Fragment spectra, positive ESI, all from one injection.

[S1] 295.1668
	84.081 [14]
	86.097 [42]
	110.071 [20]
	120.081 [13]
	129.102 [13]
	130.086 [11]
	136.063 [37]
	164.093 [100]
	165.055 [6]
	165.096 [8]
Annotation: Tentative composition C15H23N2O4+. This scan alone may not settle the call. (p = 0.71). It comes off at 2.9 min.
Fragment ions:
84.081: C5H10N+
86.097: C5H12N+
120.081: C8H10N+ (C7H13NO4 lost)
129.102: C6H13N2O+ (C9H10O3 lost)
130.086: C6H12NO2+ (C9H11NO2 lost)
136.063: C7H8N2O+•
164.093: C6H14NO4+ (C9H9N lost)
165.055: C9H9O3+ (C6H14N2O lost)

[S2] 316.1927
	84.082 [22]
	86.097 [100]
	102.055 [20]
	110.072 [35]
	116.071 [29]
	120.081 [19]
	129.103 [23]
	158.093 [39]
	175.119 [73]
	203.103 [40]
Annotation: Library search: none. No confident formula. Small ions: 120.081 C8H10N+, 116.071 C5H10NO2+, 110.072 C5H8N3+, 102.055 C4H8NO2+, 86.097 C5H12N+, 84.082 C5H10N+. Commonly read as 120.081 (phenylalanine immonium), 110.072 (histidine immonium), 86.097 (leucine or isoleucine immonium), though other structures fit. It comes off at 2.9 min.

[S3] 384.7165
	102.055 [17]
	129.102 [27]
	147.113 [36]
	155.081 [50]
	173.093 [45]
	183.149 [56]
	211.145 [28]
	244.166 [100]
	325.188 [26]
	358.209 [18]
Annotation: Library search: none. No confident formula. Small ions: 173.093 C7H13N2O3+, 147.113 C6H15N2O2+, 129.102 C6H13N2O+, 102.055 C4H8NO2+. It comes off at 2.9 min.

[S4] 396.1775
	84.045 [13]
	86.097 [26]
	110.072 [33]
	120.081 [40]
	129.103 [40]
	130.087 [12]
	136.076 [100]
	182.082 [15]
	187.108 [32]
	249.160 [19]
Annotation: Tentative composition C18H26N3O7+. (p = 0.70). It comes off at 3.0 min.
Fragment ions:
84.045: C4H6NO+
86.097: C5H12N+
110.072: C5H8N3+
120.081: C8H10N+
129.103: C6H13N2O+
130.087: C6H12NO2+
136.076: C8H10NO+
182.082: C9H12NO3+
187.108: C8H15N2O3+
249.160: C14H21N2O2+ (C4H5NO5 lost)

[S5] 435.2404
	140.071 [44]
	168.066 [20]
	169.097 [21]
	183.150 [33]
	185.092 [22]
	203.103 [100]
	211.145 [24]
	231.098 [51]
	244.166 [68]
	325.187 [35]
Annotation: Probably not a sample metabolite as such: magnesium adduct ion, MgC15H38N3O8Na+. (p = 0.59). It comes off at 3.0 min.

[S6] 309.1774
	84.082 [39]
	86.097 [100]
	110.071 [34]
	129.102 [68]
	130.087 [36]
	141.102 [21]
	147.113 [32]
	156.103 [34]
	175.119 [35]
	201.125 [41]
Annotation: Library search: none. Tentative formulas, best first: C11H25N4O6+ (100% of fragment height). Small ions: 156.103 C8H14NO2+, 147.113 C6H15N2O2+, 141.102 C7H13N2O+, 130.087 C6H12NO2+, 129.102 C6H13N2O+, 86.097 C5H12N+, 84.082 C5H10N+. Commonly read as 86.097 (leucine or isoleucine immonium), 84.082 (lysine or pipecolate immonium), though other structures fit. It comes off at 3.0 min.

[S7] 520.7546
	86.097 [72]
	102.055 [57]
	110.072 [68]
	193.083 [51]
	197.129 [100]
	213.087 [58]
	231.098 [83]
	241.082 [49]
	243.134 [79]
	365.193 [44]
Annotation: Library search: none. No confident formula. Small ions: 102.055 C4H8NO2+, 86.097 C5H12N+. Commonly read as 86.097 (leucine or isoleucine immonium), though other structures fit. It comes off at 3.1 min.

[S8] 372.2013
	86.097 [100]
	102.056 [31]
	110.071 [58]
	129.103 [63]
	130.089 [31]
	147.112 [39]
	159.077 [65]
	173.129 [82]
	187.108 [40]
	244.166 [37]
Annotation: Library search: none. No confident formula. Small ions: 173.129 C8H17N2O2+, 159.077 C6H11N2O3+, 129.103 C6H13N2O+, 110.071 C5H8N3+, 86.097 C5H12N+. Commonly read as 110.071 (histidine immonium), 86.097 (leucine or isoleucine immonium), though other structures fit. It comes off at 3.1 min.

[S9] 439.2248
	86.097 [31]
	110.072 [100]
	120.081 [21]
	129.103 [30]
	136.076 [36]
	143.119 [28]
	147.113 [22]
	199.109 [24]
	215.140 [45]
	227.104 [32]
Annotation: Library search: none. No confident formula. Small ions: 147.113 C6H15N2O2+, 136.076 C8H10NO+, 129.103 C6H13N2O+, 120.081 C8H10N+, 110.072 C5H8N3+, 86.097 C5H12N+. Commonly read as 136.076 (tyrosine immonium), 120.081 (phenylalanine immonium), 110.072 (histidine immonium), though other structures fit. It comes off at 3.1 min.

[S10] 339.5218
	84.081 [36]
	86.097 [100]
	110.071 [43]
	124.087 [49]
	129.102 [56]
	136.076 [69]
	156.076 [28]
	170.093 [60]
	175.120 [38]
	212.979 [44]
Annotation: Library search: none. No confident formula. Small ions: 136.076 C8H10NO+, 129.102 C6H13N2O+, 124.087 C6H10N3+, 110.071 C5H8N3+, 86.097 C5H12N+, 84.081 C5H10N+. Commonly read as 136.076 (tyrosine immonium), 110.071 (histidine immonium), 86.097 (leucine or isoleucine immonium), though other structures fit. It comes off at 3.1 min.

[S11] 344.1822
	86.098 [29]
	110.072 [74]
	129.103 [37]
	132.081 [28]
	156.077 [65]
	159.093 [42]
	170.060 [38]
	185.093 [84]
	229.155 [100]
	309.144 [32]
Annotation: Tentatively Asp-Pro-Ile, CCC(C)C(NC(=O)C1CCCN1C(=O)C(N)CC(=O)O)C(=O)O or a related isomer (C15H25N3O6, [M+H]+). (p = 0.51). It comes off at 3.1 min.
Fragment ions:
86.098: C5H12N+
110.072: C5H8N3+
129.103: C6H13N2O+
132.081: C9H10N+
156.077: C6H10N3O2+ (C9H16O4 lost)
159.093: C10H11N2+ (C5H15NO6 lost)
170.060: C11H8NO+ (C4H18N2O5 lost)
185.093: C8H13N2O3+ (C7H13NO3 lost)
229.155: C11H21N2O3+ (C4H5NO3 lost)
309.144: C15H21N2O5+ (H2O + NH3 lost)
Chance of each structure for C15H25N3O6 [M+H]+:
Asp-Pro-Ile, CCC(C)C(NC(=O)C1CCCN1C(=O)C(N)CC(=O)O)C(=O)O 0.30
Asp-Pro-Leu, CC(C)CC(NC(=O)C1CCCN1C(=O)C(N)CC(=O)O)C(=O)O 0.13
not listed 0.57

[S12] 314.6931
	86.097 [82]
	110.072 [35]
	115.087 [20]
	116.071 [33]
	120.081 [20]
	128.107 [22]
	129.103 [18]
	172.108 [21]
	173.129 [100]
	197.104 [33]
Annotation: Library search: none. No confident formula. Small ions: 110.072 C5H8N3+, 86.097 C5H12N+. Commonly read as 110.072 (histidine immonium), 86.097 (leucine or isoleucine immonium), though other structures fit. It comes off at 3.1 min.

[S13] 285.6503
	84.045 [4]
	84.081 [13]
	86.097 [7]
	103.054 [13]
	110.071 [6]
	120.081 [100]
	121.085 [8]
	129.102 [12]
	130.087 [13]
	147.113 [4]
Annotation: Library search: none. No confident formula. Small ions: 84.081 C5H10N+. It comes off at 3.2 min.

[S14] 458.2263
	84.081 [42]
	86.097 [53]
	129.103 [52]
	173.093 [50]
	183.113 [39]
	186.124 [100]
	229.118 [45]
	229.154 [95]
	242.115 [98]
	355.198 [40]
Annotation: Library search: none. No confident formula. Small ions: 173.093 C7H13N2O3+, 129.103 C6H13N2O+, 86.097 C5H12N+, 84.081 C5H10N+. Commonly read as 86.097 (leucine or isoleucine immonium), 84.081 (lysine or pipecolate immonium), though other structures fit. It comes off at 3.2 min.

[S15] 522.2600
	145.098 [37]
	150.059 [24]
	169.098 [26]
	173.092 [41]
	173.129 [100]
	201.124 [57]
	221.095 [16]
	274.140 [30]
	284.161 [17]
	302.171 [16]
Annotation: Ion C21H40N5O8S+, likely [M+H]+ of C21H39N5O8S; structure open. (p = 0.72). It comes off at 3.2 min.
Fragment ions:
145.098: C6H13N2O2+
150.059: C5H12NO2S+
169.098: C8H13N2O2+
173.092: C7H13N2O3+
173.129: C8H17N2O2+
201.124: C9H17N2O3+
274.140: C11H20N3O5+
284.161: C13H22N3O4+
302.171: C13H24N3O5+
Chance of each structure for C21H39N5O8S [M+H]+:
CCC(C)C(NC(=O)C(N)CO)C(=O)NC(C(=O)NC(C)C(=O)NC(CCSC)C(=O)O)C(C)O (in silico) 0.09
CCC(C)C(NC(=O)C(N)CO)C(=O)NC(CS)C(=O)NC(CO)C(=O)NC(CC(C)C)C(=O)O 0.08
not listed 0.83

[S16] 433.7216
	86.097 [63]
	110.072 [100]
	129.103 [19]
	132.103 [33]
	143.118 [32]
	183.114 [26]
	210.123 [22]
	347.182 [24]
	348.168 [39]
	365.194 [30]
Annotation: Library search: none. No confident formula. Small ions: 143.118 C7H15N2O+, 132.103 C6H14NO2+, 129.103 C6H13N2O+, 110.072 C5H8N3+, 86.097 C5H12N+. Commonly read as 110.072 (histidine immonium), 86.097 (leucine or isoleucine immonium), though other structures fit. It comes off at 3.2 min.

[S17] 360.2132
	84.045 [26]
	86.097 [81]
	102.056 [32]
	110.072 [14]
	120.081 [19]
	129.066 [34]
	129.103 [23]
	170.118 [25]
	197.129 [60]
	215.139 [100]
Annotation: Tentatively Glu-Val-Leu, CC(C)CC(NC(=O)C(NC(=O)C(N)CCC(=O)O)C(C)C)C(=O)O or a related isomer (C16H29N3O6, [M+H]+). (p = 0.51). It comes off at 3.2 min.
Fragment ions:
84.045: C4H6NO+
86.097: C5H12N+
102.056: C4H8NO2+
110.072: C5H8N3+
120.081: C8H10N+
129.066: C5H9N2O2+
129.103: C6H13N2O+
170.118: C9H16NO2+ (C7H14N2O4 lost)
197.129: C10H17N2O2+ (C6H13NO4 lost)
215.139: C10H19N2O3+ (C6H11NO3 lost)
Chance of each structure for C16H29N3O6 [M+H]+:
Glu-Val-Leu, CC(C)CC(NC(=O)C(NC(=O)C(N)CCC(=O)O)C(C)C)C(=O)O 0.11
Glu-Leu-Val, CC(C)CC(NC(=O)C(N)CCC(=O)O)C(=O)NC(C(=O)O)C(C)C 0.09
Glu-Val-Ile, CCC(C)C(NC(=O)C(NC(=O)C(N)CCC(=O)O)C(C)C)C(=O)O 0.04
Glu-Ile-Val, CCC(C)C(NC(=O)C(N)CCC(=O)O)C(=O)NC(C(=O)O)C(C)C 0.04
not listed 0.72

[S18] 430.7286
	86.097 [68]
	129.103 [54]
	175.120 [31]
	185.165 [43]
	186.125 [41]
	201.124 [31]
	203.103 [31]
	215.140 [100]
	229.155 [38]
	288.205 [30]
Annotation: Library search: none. No confident formula. Small ions: 129.103 C6H13N2O+, 86.097 C5H12N+. Commonly read as 86.097 (leucine or isoleucine immonium), though other structures fit. It comes off at 3.2 min.

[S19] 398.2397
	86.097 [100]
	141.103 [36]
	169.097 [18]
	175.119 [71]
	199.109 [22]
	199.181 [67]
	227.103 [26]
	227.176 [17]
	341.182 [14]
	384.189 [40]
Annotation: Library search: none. No confident formula. Small ions: 169.097 C8H13N2O2+, 141.103 C7H13N2O+, 86.097 C5H12N+. Commonly read as 86.097 (leucine or isoleucine immonium), though other structures fit. It comes off at 3.2 min.

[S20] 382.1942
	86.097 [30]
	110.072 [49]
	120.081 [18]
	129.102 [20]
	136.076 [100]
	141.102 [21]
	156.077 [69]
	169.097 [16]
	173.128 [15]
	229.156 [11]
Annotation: Tentative composition C16H29N3NaO6+. This ion alone may not settle the call. (p = 0.61). It comes off at 3.3 min.
Fragment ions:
86.097: C5H12N+
110.072: C5H8N3+
120.081: C8H10N+
129.102: C6H13N2O+
136.076: C8H10NO+
141.102: C7H13N2O+
156.077: C6H10N3O2+
169.097: C8H13N2O2+
173.128: C8H17N2O2+
229.156: C11H21N2O3+ (C5H8NNaO3 lost)

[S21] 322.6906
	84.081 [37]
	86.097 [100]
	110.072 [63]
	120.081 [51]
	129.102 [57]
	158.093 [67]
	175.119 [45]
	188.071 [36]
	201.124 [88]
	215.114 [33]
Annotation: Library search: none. No confident formula. Small ions: 120.081 C8H10N+, 110.072 C5H8N3+, 86.097 C5H12N+, 84.081 C5H10N+. Commonly read as 120.081 (phenylalanine immonium), 110.072 (histidine immonium), 86.097 (leucine or isoleucine immonium), though other structures fit. It comes off at 3.3 min.

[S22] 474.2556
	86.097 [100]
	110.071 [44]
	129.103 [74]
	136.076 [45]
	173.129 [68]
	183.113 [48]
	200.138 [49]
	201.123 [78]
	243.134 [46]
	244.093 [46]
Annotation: Composition C20H36N5O8+; not identified further. Likely class: Polypeptides. This scan alone may not settle the call. (p = 0.94). It comes off at 3.3 min.
Fragment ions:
86.097: C5H12N+
110.071: C5H8N3+
129.103: C6H13N2O+
136.076: C8H10NO+
173.129: C8H17N2O2+
183.113: C9H15N2O2+
201.123: C9H17N2O3+
243.134: C11H19N2O4+
244.093: C9H14N3O5+

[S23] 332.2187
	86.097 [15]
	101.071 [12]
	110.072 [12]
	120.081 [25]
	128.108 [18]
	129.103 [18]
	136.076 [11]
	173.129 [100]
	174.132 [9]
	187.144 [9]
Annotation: Ion C15H30N3O5+, likely [M+H]+ of C15H29N3O5; structure open. (p = 0.96). It comes off at 3.3 min.
Fragment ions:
86.097: C5H12N+
101.071: C4H9N2O+
110.072: C5H8N3+
120.081: C8H10N+
128.108: C7H14NO+
129.103: C6H13N2O+
136.076: C8H10NO+ (C7H20N2O4 lost)
173.129: C8H17N2O2+ (C7H13NO3 lost)
187.144: C9H19N2O2+ (C6H11NO3 lost)
Chance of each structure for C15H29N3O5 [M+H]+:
Thr-Val-Ile, CCC(C)C(NC(=O)C(NC(=O)C(N)C(C)O)C(C)C)C(=O)O 0.19
Thr-Val-Leu, CC(C)CC(NC(=O)C(NC(=O)C(N)C(C)O)C(C)C)C(=O)O 0.17
not listed 0.64

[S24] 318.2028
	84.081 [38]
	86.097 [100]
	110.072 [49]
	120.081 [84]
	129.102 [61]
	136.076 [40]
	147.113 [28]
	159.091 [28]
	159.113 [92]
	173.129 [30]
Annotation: Ion C14H28N3O5+, likely [M+H]+ of C14H27N3O5; structure open. This scan alone may not settle the call. (p = 0.91). It comes off at 3.3 min.
Fragment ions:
84.081: C5H10N+
86.097: C5H12N+
110.072: C5H8N3+
120.081: C8H10N+ (C6H18N2O5 lost)
129.102: C6H13N2O+ (C8H15NO4 lost)
136.076: C8H10NO+ (C6H18N2O4 lost)
147.113: C6H15N2O2+ (C8H13NO3 lost)
159.091: C10H11N2+ (C4H17NO5 lost)
159.113: C7H15N2O2+ (C7H13NO3 lost)
173.129: C8H17N2O2+ (C6H11NO3 lost)
Chance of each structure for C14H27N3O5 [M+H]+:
Ser-Ile-Val, CCC(C)C(NC(=O)C(N)CO)C(=O)NC(C(=O)O)C(C)C 0.06
Ser-Leu-Val, CC(C)CC(NC(=O)C(N)CO)C(=O)NC(C(=O)O)C(C)C 0.05
Leu-Ser-Val, CC(C)CC(N)C(=O)NC(CO)C(=O)NC(C(=O)O)C(C)C 0.03
not listed 0.86

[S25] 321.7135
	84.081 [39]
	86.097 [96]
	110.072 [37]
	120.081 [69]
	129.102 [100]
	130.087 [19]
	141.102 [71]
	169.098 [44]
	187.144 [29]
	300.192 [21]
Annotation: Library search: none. No confident formula. Small ions: 120.081 C8H10N+, 110.072 C5H8N3+, 86.097 C5H12N+, 84.081 C5H10N+. Commonly read as 120.081 (phenylalanine immonium), 110.072 (histidine immonium), 86.097 (leucine or isoleucine immonium), though other structures fit. It comes off at 3.3 min.

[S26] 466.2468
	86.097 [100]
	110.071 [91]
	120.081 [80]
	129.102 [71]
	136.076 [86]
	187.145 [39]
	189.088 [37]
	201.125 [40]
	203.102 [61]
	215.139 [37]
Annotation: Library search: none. No confident formula. Small ions: 120.081 C8H10N+, 110.071 C5H8N3+, 86.097 C5H12N+. Commonly read as 120.081 (phenylalanine immonium), 110.071 (histidine immonium), 86.097 (leucine or isoleucine immonium), though other structures fit. It comes off at 3.3 min.

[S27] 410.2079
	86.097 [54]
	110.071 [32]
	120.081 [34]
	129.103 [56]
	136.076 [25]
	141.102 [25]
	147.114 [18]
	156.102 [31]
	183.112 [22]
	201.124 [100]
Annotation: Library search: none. No confident formula. Small ions: 156.102 C8H14NO2+, 147.114 C6H15N2O2+, 141.102 C7H13N2O+, 136.076 C8H10NO+, 129.103 C6H13N2O+, 120.081 C8H10N+, 110.071 C5H8N3+, 86.097 C5H12N+. Commonly read as 136.076 (tyrosine immonium), 120.081 (phenylalanine immonium), 110.071 (histidine immonium), though other structures fit. It comes off at 3.3 min.

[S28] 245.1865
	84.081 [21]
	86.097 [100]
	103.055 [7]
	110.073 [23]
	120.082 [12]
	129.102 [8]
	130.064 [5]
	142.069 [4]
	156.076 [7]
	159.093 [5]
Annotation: Likely H-Ile-Leu-OH, CCC(C)C(N)C(=O)NC(CC(C)C)C(=O)O or a close isomer (C12H24N2O3, [M+H]+). Likely class: Carboxylic acids and derivatives. (p = 0.76). It comes off at 3.3 min.
Fragment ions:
84.081: C5H10N+ (C7H15NO3 lost)
86.097: C5H12N+ (C7H13NO3 lost)
103.055: C8H7+ (C4H18N2O3 lost)
120.082: C8H10N+ (C4H15NO3 lost)
129.102: C6H13N2O+ (C6H12O2 lost)
Chance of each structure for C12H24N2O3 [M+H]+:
Leucylleucine, CC(C)CC(N)C(=O)NC(CC(C)C)C(=O)O 0.30
H-Leu-Ile-OH, CCC(C)C(NC(=O)C(N)CC(C)C)C(=O)O 0.08
H-Ile-Leu-OH, CCC(C)C(N)C(=O)NC(CC(C)C)C(=O)O 0.06
Isoleucylisoleucine, CCC(C)C(N)C(=O)NC(C(=O)O)C(C)CC 0.04
not listed 0.52

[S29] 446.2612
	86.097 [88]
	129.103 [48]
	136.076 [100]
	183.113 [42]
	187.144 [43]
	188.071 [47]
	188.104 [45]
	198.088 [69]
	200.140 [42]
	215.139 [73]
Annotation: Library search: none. Tentative formulas, best first: C19H36N5O7+ (96% of fragment height). Small ions: 136.076 C8H10NO+, 129.103 C6H13N2O+, 86.097 C5H12N+. Commonly read as 136.076 (tyrosine immonium), 86.097 (leucine or isoleucine immonium), though other structures fit. It comes off at 3.4 min.

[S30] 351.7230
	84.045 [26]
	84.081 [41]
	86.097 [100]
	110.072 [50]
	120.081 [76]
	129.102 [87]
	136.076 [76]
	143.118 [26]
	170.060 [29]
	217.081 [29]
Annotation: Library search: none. No confident formula. Small ions: 143.118 C7H15N2O+, 136.076 C8H10NO+, 129.102 C6H13N2O+, 120.081 C8H10N+, 110.072 C5H8N3+, 86.097 C5H12N+, 84.081 C5H10N+, 84.045 C4H6NO+. Commonly read as 136.076 (tyrosine immonium), 120.081 (phenylalanine immonium), 110.072 (histidine immonium), though other structures fit. It comes off at 3.4 min.

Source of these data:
Source: Kyphosus
Mass spectrometer: maXis
Study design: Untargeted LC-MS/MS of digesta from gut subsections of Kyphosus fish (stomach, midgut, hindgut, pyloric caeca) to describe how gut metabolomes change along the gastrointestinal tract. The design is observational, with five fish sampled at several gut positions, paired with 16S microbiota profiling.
Method: polar C18, ESI positive, DDA, maXis HD
Material: gut digesta
Gut section: midgut 1
Extract: 50% MeOH/H2O
Data set: Fishgut Samples from Kona June 2019
Keywords: fish, gut, GI tract, pyloric caecum, stomach
